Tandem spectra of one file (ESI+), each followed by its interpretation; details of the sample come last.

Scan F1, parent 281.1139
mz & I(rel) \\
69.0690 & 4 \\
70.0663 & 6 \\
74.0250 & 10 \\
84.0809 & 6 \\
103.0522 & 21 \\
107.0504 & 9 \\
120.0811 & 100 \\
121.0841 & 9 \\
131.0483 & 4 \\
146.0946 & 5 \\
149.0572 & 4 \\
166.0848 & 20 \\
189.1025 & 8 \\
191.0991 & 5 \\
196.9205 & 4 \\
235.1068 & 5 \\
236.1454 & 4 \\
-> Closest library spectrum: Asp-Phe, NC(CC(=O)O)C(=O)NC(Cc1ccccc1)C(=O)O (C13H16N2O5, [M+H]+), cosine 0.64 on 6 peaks; too weak to name it. Ranked ion formulas (unconfirmed): C13H17N2O5+ (score 0.37, explains 33%). Fragments with one fitting formula: 120.0811 C8H10N+, 84.0809 C5H10N+. Often a marker: 120.0811 (phenylalanine immonium); isomers are possible. RT = 1.6 min

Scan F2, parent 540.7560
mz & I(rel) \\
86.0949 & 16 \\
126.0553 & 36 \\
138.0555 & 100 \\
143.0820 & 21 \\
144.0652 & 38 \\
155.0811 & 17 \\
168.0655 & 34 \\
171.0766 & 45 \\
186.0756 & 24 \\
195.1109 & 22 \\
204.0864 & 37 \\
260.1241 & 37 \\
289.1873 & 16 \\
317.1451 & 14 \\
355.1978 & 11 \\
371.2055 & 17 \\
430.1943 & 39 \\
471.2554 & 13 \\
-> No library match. No formula scored well. Fragments with one fitting formula: 171.0766 C7H11N2O3+, 168.0655 C8H10NO3+, 155.0811 C7H11N2O2+, 144.0652 C6H10NO3+, 143.0820 C6H11N2O2+, 138.0555 C7H8NO2+, 126.0553 C6H8NO2+. RT = 2.3 min

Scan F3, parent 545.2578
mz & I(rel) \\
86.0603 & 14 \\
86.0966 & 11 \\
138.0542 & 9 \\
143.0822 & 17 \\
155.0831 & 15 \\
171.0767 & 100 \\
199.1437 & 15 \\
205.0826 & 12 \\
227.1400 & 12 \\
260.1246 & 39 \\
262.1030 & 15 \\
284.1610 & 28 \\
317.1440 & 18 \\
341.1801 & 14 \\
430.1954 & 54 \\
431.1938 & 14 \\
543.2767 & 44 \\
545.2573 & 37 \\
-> Ion formula probably C22H37N6O10+. This scan alone may not settle the call. RT = 2.3 min.
Fragment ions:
- m/z 86.0603 C4H8NO+
- m/z 86.0966 C5H12N+
- m/z 138.0542 C7H8NO2+
- m/z 143.0822 C6H11N2O2+
- m/z 171.0767 C7H11N2O3+
- m/z 199.1437 C10H19N2O2+
- m/z 260.1246 C10H18N3O5+
- m/z 262.1030 C9H16N3O6+
- m/z 284.1610 C13H22N3O4+
- m/z 341.1801 C14H29O9+
- m/z 431.1938 C21H27N4O6+ (CH10N2O4 lost)
- m/z 545.2573 C22H37N6O10+ precursor

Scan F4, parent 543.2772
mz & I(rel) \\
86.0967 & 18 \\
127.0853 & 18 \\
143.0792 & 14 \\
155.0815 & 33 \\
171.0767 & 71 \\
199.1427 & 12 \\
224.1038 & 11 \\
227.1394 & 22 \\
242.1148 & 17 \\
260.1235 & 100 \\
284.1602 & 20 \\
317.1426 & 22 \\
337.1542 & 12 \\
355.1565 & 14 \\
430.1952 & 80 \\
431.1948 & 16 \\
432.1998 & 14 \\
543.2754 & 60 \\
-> Ion formula probably C23H39N6O9+. Another ion of the same compound would help confirm this. RT = 2.3 min.
Fragment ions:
- m/z 86.0967 C5H12N+
- m/z 155.0815 C7H11N2O2+
- m/z 171.0767 C7H11N2O3+
- m/z 224.1038 C12H16O4+•
- m/z 227.1394 C11H19N2O3+
- m/z 242.1148 C12H18O5+•
- m/z 260.1235 C10H18N3O5+
- m/z 284.1602 C13H22N3O4+
- m/z 337.1542 C20H21N2O3+
- m/z 355.1565 C10H23N6O8+ (C13H16O lost)
- m/z 543.2754 C23H39N6O9+ precursor

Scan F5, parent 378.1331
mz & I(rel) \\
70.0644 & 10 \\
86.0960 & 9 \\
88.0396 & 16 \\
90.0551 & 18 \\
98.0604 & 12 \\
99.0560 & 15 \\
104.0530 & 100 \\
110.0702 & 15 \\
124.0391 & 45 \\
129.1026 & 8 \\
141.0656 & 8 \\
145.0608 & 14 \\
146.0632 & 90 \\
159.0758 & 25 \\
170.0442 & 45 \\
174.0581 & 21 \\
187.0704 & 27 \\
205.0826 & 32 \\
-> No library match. Ranked ion formulas (unconfirmed): C14H24N3O7S+ (score 0.29, explains 71%). Fragments with one fitting formula: 159.0758 C6H11N2O3+, 145.0608 C5H9N2O3+, 141.0656 C6H9N2O2+, 129.1026 C6H13N2O+, 124.0391 C6H6NO2+, 98.0604 C5H8NO+, 90.0551 C3H8NO2+, 88.0396 C3H6NO2+, 86.0960 C5H12N+. RT = 2.5 min

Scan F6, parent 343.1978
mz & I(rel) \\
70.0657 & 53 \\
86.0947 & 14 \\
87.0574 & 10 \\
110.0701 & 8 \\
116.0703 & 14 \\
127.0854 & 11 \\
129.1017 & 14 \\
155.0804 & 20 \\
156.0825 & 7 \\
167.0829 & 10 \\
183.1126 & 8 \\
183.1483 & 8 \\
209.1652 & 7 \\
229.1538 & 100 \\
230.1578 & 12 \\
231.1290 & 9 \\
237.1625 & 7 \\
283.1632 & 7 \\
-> Ion formula probably C15H27N4O5+. RT = 2.5 min.
Fragment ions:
- m/z 70.0657 C4H8N+
- m/z 116.0703 C5H10NO2+
- m/z 129.1017 C6H13N2O+
- m/z 155.0804 C7H11N2O2+ (C8H16N2O3 lost)
- m/z 183.1126 C9H15N2O2+ (C6H12N2O3 lost)
- m/z 183.1483 C10H19N2O+ (C5H8N2O4 lost)
- m/z 209.1652 C12H21N2O+ (C3H6N2O4 lost)
- m/z 229.1538 C11H21N2O3+ (C4H6N2O2 lost)
Structure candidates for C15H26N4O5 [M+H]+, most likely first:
- 15% Asn-Pro-Ile, CCC(C)C(NC(=O)C1CCCN1C(=O)C(N)CC(N)=O)C(=O)O
- 3% Asn-Ile-Pro, CCC(C)C(NC(=O)C(N)CC(N)=O)C(=O)N1CCCC1C(=O)O
- 82% other

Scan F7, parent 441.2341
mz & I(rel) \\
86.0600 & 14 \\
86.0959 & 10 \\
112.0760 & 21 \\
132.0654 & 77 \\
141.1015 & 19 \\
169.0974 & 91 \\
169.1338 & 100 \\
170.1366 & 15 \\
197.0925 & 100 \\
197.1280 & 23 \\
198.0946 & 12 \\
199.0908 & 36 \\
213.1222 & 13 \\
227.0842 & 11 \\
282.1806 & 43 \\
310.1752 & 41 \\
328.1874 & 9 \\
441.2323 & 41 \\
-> Ion formula probably C20H33N4O7+. This scan alone may not settle the call. RT = 2.5 min.
Fragment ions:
- m/z 86.0600 C4H8NO+
- m/z 86.0959 C5H12N+
- m/z 112.0760 C6H10NO+
- m/z 132.0654 C5H10NO3+
- m/z 141.1015 C7H13N2O+
- m/z 169.0974 C8H13N2O2+
- m/z 169.1338 C9H17N2O+
- m/z 197.0925 C9H13N2O3+
- m/z 197.1280 C10H17N2O2+
- m/z 213.1222 C10H17N2O3+
- m/z 282.1806 C14H24N3O3+ (C6H9NO4 lost)
- m/z 310.1752 C15H24N3O4+ (C5H9NO3 lost)
- m/z 328.1874 C15H26N3O5+ (C5H7NO2 lost)
- m/z 441.2323 C20H33N4O7+ precursor
Structure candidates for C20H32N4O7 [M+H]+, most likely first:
- 12% CC(C)C(NC(=O)C1CCCN1C(=O)C1CCCN1C(=O)C(N)CCC(=O)O)C(=O)O (in silico)
- 88% other

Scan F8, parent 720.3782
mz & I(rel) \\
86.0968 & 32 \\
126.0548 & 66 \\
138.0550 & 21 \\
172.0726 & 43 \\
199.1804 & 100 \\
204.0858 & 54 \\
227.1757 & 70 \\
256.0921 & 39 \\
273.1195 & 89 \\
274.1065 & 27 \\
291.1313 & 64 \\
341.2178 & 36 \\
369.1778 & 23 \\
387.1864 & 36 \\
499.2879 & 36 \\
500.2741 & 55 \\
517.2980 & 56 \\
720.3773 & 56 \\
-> Ion C30H54N7O13+, likely [M+H]+ of C30H53N7O13; structure open. RT = 2.6 min.
Fragment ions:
- m/z 86.0968 C5H12N+
- m/z 126.0548 C6H8NO2+
- m/z 138.0550 C7H8NO2+
- m/z 199.1804 C11H23N2O+
- m/z 204.0858 C8H14NO5+
- m/z 227.1757 C12H23N2O2+
- m/z 256.0921 C10H14N3O5+
- m/z 273.1195 C10H17N4O5+
- m/z 274.1065 C15H16NO4+
- m/z 500.2741 C27H38N3O6+
- m/z 517.2980 C22H41N6O8+
- m/z 720.3773 C30H54N7O13+ precursor

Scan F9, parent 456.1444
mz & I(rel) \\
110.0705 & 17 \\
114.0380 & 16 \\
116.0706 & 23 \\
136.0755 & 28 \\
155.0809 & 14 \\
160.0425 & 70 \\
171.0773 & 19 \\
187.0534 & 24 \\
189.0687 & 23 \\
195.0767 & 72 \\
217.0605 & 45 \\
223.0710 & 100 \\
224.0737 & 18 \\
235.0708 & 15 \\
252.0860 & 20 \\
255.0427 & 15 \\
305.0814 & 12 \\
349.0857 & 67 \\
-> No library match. No formula scored well. Fragments with one fitting formula: 136.0755 C8H10NO+, 116.0706 C5H10NO2+, 110.0705 C5H8N3+. Often a marker: 136.0755 (tyrosine immonium), 110.0705 (histidine immonium); isomers are possible. RT = 2.6 min

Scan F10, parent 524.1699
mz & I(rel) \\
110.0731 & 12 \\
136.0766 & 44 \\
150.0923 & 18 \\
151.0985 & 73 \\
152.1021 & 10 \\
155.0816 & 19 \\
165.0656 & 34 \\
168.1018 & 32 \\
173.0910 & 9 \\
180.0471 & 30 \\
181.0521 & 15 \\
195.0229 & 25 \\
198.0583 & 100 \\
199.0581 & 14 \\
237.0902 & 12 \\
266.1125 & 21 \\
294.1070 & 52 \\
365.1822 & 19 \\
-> Ion formula probably C23H30N3O9S+. RT = 2.7 min.
Fragment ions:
- m/z 151.0985 C9H13NO+•
- m/z 155.0816 C7H11N2O2+
- m/z 165.0656 C8H9N2O2+
- m/z 168.1018 C9H14NO2+
- m/z 173.0910 C7H13N2O3+
- m/z 180.0471 C9H10NOS+
- m/z 198.0583 C9H12NO2S+
- m/z 199.0581 C13H11S+
- m/z 294.1070 C19H18OS+•
- m/z 365.1822 C19H27NO6+•

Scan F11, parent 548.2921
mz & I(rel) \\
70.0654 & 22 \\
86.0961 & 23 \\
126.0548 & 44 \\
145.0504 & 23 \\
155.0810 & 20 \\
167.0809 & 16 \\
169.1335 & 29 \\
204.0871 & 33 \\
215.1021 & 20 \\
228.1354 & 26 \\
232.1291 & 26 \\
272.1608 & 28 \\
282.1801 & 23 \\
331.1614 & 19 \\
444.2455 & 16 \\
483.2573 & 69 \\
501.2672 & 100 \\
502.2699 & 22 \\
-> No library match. No formula scored well. Fragments with one fitting formula: 169.1335 C9H17N2O+, 145.0504 C7H5N4+, 126.0548 C6H8NO2+, 86.0961 C5H12N+, 70.0654 C4H8N+. Often a marker: 86.0961 (leucine or isoleucine immonium), 70.0654 (proline immonium); isomers are possible. RT = 2.7 min

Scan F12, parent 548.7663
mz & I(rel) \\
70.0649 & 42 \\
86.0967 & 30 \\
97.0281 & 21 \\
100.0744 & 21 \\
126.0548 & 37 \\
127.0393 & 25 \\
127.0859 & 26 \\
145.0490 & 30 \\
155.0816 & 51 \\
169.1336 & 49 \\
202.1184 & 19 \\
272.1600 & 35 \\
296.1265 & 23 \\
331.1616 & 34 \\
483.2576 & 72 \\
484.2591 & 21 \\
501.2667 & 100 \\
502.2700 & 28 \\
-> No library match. No formula scored well. Fragments with one fitting formula: 169.1336 C9H17N2O+, 155.0816 C7H11N2O2+, 127.0393 C6H7O3+, 126.0548 C6H8NO2+, 97.0281 C5H5O2+, 86.0967 C5H12N+, 70.0649 C4H8N+. Often a marker: 86.0967 (leucine or isoleucine immonium), 70.0649 (proline immonium); isomers are possible. RT = 2.8 min

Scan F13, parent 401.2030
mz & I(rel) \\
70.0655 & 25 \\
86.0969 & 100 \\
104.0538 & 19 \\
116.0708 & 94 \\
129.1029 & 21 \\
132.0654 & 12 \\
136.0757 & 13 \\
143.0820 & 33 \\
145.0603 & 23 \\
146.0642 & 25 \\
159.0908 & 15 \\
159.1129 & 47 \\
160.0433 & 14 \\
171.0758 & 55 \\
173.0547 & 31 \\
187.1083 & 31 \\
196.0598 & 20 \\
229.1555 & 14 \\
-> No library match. No formula scored well. Fragments with one fitting formula: 171.0758 C7H11N2O3+, 159.1129 C7H15N2O2+, 145.0603 C5H9N2O3+, 143.0820 C6H11N2O2+, 136.0757 C8H10NO+, 132.0654 C5H10NO3+, 116.0708 C5H10NO2+, 86.0969 C5H12N+, 70.0655 C4H8N+. Often a marker: 86.0969 (leucine or isoleucine immonium), 70.0655 (proline immonium); isomers are possible. RT = 2.8 min

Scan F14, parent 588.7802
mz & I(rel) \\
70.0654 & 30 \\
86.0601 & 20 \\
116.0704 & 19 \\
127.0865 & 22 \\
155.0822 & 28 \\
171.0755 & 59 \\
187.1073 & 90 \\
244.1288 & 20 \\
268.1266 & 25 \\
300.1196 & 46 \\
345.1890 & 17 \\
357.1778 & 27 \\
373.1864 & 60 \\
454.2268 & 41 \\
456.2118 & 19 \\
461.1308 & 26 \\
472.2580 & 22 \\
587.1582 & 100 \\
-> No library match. No formula scored well. Fragments with one fitting formula: 127.0865 C6H11N2O+, 116.0704 C5H10NO2+, 86.0601 C4H8NO+, 70.0654 C4H8N+. Often a marker: 70.0654 (proline immonium); isomers are possible. RT = 2.8 min

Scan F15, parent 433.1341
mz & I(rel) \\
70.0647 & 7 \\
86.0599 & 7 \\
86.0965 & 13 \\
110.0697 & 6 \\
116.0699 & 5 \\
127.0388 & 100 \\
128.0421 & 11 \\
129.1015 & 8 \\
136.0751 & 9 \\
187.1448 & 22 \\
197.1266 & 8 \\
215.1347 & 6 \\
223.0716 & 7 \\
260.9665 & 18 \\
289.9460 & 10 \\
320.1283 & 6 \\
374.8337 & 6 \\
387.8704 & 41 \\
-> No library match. No formula scored well. Fragments with one fitting formula: 127.0388 C6H7O3+, 116.0699 C5H10NO2+, 86.0965 C5H12N+, 86.0599 C4H8NO+, 70.0647 C4H8N+. RT = 2.8 min

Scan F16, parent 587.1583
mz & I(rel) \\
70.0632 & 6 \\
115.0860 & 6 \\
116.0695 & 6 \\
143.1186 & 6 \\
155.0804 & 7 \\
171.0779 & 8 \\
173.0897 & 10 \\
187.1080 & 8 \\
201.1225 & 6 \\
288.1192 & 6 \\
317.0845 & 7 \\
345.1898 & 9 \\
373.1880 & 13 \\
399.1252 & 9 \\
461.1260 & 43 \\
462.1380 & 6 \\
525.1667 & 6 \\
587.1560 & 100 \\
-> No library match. No formula scored well. Fragments with one fitting formula: 115.0860 C5H11N2O+. RT = 2.8 min

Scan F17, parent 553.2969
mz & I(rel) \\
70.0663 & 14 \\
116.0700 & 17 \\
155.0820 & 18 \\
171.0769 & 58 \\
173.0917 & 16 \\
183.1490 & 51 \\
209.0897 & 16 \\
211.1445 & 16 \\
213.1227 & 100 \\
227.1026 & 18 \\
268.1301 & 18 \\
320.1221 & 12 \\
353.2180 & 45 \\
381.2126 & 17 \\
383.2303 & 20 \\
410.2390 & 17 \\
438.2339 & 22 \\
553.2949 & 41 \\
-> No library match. No formula scored well. Fragments with one fitting formula: 173.0917 C7H13N2O3+, 155.0820 C7H11N2O2+, 116.0700 C5H10NO2+. RT = 2.9 min

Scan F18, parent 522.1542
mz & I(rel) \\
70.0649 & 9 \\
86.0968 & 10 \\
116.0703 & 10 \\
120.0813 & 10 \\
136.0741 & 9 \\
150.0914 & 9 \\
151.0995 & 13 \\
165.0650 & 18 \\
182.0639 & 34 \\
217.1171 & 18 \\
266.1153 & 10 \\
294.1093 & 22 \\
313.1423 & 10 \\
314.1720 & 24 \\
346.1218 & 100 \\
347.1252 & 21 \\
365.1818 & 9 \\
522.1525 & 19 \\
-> Ion C23H28N3O9S+, likely [M+H]+ of C23H27N3O9S; structure open. Likely class: Organooxygen compounds. This scan alone may not settle the call. RT = 2.9 min.
Fragment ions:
- m/z 70.0649 C4H8N+
- m/z 86.0968 C5H12N+
- m/z 116.0703 C5H10NO2+
- m/z 120.0813 C8H10N+
- m/z 150.0914 C9H12NO+
- m/z 151.0995 C9H13NO+•
- m/z 165.0650 C8H9N2O2+
- m/z 182.0639 C9H12NOS+
- m/z 217.1171 C9H17N2O4+
- m/z 346.1218 C17H20N3O3S+ (C6H8O6 lost)
- m/z 522.1525 C23H28N3O9S+ precursor

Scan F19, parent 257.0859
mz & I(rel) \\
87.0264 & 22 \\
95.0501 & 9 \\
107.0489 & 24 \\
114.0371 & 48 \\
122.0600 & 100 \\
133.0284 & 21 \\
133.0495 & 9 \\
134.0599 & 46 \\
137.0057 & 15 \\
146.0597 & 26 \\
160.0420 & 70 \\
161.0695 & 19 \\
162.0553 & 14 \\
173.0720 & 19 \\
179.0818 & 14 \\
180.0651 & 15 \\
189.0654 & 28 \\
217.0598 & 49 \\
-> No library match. No formula scored well. Fragments with one fitting formula: 133.0495 C5H9O4+, 107.0489 C7H7O+. RT = 2.9 min

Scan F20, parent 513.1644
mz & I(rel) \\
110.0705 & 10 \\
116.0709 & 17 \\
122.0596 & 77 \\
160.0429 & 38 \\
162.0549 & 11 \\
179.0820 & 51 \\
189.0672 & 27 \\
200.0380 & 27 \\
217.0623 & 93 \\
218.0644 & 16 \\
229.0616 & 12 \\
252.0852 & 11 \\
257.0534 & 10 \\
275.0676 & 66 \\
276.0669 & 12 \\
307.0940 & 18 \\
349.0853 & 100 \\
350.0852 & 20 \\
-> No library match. No formula scored well. Fragments with one fitting formula: 122.0596 C7H8NO+, 116.0709 C5H10NO2+. RT = 2.9 min

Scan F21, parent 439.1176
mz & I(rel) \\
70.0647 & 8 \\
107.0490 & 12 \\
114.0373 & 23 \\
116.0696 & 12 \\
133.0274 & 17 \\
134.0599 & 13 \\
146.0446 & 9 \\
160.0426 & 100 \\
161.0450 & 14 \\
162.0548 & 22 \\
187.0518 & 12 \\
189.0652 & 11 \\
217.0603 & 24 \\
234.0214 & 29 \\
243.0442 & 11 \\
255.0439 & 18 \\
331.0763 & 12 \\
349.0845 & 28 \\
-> Ion formula probably C19H23N2O8S+. RT = 3.0 min.
Fragment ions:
- m/z 70.0647 C4H8N+
- m/z 107.0490 C7H7O+
- m/z 114.0373 C5H8NS+
- m/z 116.0696 C5H10NO2+
- m/z 133.0274 C8H5O2+
- m/z 134.0599 C8H8NO+
- m/z 146.0446 C5H8NO4+
- m/z 160.0426 C6H10NO2S+
- m/z 162.0548 C9H8NO2+
- m/z 189.0652 C10H9N2O2+
- m/z 217.0603 C11H9N2O3+
- m/z 234.0214 C11H8NO3S+
- m/z 349.0845 C16H17N2O5S+ (C3H6O3 lost)

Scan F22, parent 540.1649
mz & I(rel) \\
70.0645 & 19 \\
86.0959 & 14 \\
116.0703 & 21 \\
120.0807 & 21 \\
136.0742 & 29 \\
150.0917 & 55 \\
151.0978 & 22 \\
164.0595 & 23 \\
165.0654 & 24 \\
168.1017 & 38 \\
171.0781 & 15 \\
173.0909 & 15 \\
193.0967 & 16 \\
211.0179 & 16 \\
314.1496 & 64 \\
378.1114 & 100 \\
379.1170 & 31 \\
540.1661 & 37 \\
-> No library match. No formula scored well. Mass differences fit C6H10O5 to 378.1114. Fragments with one fitting formula: 150.0917 C9H12NO+, 120.0807 C8H10N+, 116.0703 C5H10NO2+, 86.0959 C5H12N+, 70.0645 C4H8N+. Often a marker: 120.0807 (phenylalanine immonium), 70.0645 (proline immonium); isomers are possible. RT = 3.0 min

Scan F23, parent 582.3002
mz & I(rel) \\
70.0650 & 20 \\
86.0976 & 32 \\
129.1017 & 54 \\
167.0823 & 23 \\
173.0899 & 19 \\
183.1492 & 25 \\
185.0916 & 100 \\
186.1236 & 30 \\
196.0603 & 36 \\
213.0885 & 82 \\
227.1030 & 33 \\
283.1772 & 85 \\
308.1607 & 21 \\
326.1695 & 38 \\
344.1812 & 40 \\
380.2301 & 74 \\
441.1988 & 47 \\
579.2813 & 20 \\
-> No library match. Ranked ion formulas (unconfirmed): C26H45N3NaO10+ (score 0.12, explains 88%). Fragments with one fitting formula: 70.0650 C4H8N+. Often a marker: 70.0650 (proline immonium); isomers are possible. RT = 3.2 min

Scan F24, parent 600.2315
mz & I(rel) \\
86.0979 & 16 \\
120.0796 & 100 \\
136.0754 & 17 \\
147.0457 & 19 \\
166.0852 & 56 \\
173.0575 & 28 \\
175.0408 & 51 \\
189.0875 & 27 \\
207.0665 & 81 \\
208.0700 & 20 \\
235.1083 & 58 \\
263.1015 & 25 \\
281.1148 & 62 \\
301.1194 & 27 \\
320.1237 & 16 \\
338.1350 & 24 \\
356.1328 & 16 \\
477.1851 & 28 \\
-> Ion C28H34N5O10+, likely [M+H]+ of C28H33N5O10; structure open. This scan alone may not settle the call. RT = 3.3 min.
Fragment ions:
- m/z 136.0754 C8H10NO+
- m/z 173.0575 C9H7N3O+•
- m/z 189.0875 C7H13N2O4+
- m/z 207.0665 C12H7N4+
- m/z 235.1083 C12H15N2O3+
- m/z 263.1015 C13H15N2O4+
- m/z 281.1148 C16H15N3O2+•
- m/z 320.1237 C15H18N3O5+
- m/z 338.1350 C15H20N3O6+
- m/z 356.1328 C16H22NO8+
Structure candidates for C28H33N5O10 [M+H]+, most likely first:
- 19% NC(Cc1ccccc1)C(=O)NC(CC(=O)O)C(=O)NCC(=O)NC(CC(=O)O)C(=O)NC(Cc1ccccc1)C(=O)O (in silico)
- 81% other

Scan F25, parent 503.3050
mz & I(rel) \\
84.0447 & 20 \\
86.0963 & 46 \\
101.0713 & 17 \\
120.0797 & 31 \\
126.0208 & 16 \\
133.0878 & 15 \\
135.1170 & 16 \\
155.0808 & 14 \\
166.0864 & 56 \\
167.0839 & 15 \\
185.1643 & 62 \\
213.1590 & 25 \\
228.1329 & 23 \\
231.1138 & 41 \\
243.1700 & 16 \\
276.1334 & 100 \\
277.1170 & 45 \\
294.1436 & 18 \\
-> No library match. No formula scored well. Fragments with one fitting formula: 166.0864 C9H12NO2+, 135.1170 C10H15+, 101.0713 C4H9N2O+, 86.0963 C5H12N+, 84.0447 C4H6NO+. Often a marker: 86.0963 (leucine or isoleucine immonium), 84.0447 (glutamate or glutamine fragment); isomers are possible. RT = 3.4 min

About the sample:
Source: Acinonyx jubatus
MS platform: maXis
Study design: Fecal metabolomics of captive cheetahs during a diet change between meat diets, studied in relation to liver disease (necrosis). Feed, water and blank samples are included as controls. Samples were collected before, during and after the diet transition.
Sample: material: feces; method: C18 positive ESI maXis; treatment: original diet (Special Beef); health: healthy
Dataset: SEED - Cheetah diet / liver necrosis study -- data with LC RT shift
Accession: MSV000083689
